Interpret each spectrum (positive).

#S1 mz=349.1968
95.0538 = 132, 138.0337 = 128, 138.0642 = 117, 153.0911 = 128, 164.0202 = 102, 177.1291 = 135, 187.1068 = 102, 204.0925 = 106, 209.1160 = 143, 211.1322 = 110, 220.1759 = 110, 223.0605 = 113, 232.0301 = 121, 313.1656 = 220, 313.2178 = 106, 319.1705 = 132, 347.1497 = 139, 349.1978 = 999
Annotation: Ion formula probably C18H30NaO5+. This ion alone may not settle the call. Elutes at 217 s.

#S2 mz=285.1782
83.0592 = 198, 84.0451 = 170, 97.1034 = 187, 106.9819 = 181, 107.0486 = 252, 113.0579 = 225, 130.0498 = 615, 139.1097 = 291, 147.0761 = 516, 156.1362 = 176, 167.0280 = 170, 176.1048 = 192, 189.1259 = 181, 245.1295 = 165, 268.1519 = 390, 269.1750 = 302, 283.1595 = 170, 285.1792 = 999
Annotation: Ion formula probably C14H25N2O4+. Elutes at 218 s.

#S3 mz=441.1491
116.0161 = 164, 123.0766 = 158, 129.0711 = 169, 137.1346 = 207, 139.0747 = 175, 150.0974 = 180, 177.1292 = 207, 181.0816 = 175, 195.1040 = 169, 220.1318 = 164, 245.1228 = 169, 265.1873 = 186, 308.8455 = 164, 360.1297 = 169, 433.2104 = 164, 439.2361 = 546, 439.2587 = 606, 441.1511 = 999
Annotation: Ion formula probably C22H26NaO8+. This ion alone may not settle the call. Elutes at 219 s.

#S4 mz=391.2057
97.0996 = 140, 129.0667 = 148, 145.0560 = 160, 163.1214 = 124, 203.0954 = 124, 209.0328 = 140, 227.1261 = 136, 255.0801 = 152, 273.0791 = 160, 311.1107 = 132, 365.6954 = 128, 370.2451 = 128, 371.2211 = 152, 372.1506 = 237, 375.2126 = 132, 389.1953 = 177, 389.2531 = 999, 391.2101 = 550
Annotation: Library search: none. No formula scored well. Low-mass fragments fit 97.0996 C7H13+. Elutes at 221 s.

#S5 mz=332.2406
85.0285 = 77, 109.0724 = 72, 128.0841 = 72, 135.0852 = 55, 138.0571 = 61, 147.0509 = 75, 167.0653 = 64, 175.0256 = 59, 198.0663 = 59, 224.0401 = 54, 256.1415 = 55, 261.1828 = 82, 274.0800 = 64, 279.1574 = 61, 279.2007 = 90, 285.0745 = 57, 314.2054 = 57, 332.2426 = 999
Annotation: Ion formula probably C17H34NO5+. A better scan would help confirm this. Elutes at 223 s.

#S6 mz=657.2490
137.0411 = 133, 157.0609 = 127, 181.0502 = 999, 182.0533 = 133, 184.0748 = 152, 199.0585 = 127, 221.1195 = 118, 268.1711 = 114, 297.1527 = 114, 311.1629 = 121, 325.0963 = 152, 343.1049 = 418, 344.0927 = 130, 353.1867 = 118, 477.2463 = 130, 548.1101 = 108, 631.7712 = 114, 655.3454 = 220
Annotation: Ion formula probably C34H41O13+. A better scan would help confirm this. Estimated probability 0.76. Elutes at 224 s.
Fragment ions: 181.0502 C9H9O4+; 199.0585 C9H11O5+; 221.1195 C13H17O3+; 297.1527 C12H25O8+; 311.1629 C20H23O3+; 343.1049 C15H19O9+; 353.1867 C26H25O+

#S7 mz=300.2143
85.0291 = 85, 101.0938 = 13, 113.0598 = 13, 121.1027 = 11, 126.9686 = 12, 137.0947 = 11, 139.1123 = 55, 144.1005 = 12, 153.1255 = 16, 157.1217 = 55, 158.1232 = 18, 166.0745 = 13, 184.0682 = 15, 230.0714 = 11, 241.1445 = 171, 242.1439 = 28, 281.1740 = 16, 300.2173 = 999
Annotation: Ion formula probably C16H30NO4+. Estimated probability 0.58. Elutes at 225 s.
Fragment ions: 85.0291 C4H5O2+; 113.0598 C6H9O2+ (loss of C10H21NO2); 121.1027 C9H13+ (loss of C7H17NO4); 137.0947 C9H13O+ (loss of C7H17NO3); 139.1123 C9H15O+ (loss of C7H15NO3); 144.1005 C7H14NO2+ (loss of C9H16O2); 157.1217 C9H17O2+ (loss of C7H13NO2); 241.1445 C13H21O4+ (loss of C3H9N); 300.2173 C16H30NO4+ (precursor)

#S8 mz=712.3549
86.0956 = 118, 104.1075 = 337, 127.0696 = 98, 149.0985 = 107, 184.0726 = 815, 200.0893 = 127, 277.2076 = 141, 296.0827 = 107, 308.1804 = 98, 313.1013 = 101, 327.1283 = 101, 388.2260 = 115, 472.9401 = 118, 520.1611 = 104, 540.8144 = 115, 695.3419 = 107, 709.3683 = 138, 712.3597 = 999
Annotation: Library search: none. No formula scored well. Low-mass fragments fit 104.1075 C5H14NO+, 86.0956 C5H12N+. Commonly read as 104.1075 (choline), though other structures fit. Elutes at 225 s.

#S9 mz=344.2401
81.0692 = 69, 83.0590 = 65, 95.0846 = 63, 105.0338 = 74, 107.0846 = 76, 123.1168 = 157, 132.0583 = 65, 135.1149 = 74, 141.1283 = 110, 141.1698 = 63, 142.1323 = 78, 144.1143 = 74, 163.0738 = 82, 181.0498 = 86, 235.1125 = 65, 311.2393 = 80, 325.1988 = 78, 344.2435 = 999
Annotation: Ion formula probably C18H34NO5+. A better scan would help confirm this. Elutes at 226 s.

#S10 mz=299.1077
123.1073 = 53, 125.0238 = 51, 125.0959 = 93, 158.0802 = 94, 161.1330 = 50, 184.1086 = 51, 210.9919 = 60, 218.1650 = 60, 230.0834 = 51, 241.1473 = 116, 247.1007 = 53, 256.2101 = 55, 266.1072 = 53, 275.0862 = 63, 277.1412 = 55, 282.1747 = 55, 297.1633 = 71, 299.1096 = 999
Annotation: Ion formula C12H20NaO7+; adduct and structure open. This ion alone may not settle the call. Elutes at 228 s.

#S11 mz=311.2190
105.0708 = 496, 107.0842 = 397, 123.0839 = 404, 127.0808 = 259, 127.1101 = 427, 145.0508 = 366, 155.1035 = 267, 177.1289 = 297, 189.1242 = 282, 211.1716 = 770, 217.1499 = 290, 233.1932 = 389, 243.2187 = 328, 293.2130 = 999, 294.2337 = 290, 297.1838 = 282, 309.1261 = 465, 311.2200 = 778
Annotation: Ion formula C18H31O4+; adduct and structure open. A better scan would help confirm this. Much of the strong signal is not assigned to this ion. Elutes at 228 s.

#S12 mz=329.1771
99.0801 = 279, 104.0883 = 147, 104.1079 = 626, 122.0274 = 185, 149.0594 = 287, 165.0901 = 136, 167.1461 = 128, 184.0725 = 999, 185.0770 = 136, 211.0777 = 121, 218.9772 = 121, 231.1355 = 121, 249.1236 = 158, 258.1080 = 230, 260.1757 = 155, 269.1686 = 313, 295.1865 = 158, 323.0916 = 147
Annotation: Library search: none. No formula scored well. Low-mass fragments fit 104.1079 C5H14NO+. Commonly read as 104.1079 (choline), though other structures fit. Elutes at 231 s.

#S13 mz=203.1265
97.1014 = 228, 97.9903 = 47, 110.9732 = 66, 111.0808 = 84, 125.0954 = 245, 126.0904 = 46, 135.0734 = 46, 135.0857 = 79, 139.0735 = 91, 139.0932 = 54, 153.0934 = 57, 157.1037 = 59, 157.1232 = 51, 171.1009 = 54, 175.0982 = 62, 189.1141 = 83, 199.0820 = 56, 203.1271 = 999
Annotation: C10H19O4+; most likely C10H18O4 as [M+H]+. No structure assigned. Elutes at 232 s.

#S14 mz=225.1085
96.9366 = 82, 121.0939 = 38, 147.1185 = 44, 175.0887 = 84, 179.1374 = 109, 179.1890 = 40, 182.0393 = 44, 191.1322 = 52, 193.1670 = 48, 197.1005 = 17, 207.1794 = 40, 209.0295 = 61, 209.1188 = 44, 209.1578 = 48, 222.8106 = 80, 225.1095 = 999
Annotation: Ion formula probably C10H18NaO4+. This ion alone may not settle the call. Elutes at 233 s.

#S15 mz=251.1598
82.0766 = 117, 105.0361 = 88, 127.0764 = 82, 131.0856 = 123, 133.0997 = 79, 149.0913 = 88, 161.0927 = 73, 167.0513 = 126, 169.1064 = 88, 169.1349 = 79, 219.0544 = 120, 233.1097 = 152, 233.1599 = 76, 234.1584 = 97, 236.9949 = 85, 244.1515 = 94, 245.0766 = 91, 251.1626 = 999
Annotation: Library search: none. No formula scored well. Elutes at 235 s.

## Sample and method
Organism: Homo sapiens
MS platform: maXis
Preparation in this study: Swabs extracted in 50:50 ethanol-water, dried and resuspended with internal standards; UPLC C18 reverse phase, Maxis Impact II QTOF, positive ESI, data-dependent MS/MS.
Clinical group: healthy
Material: skin swab, armpit
Time: Week 4
Method: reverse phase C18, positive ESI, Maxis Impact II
Study: Lululemon clothes study
Repository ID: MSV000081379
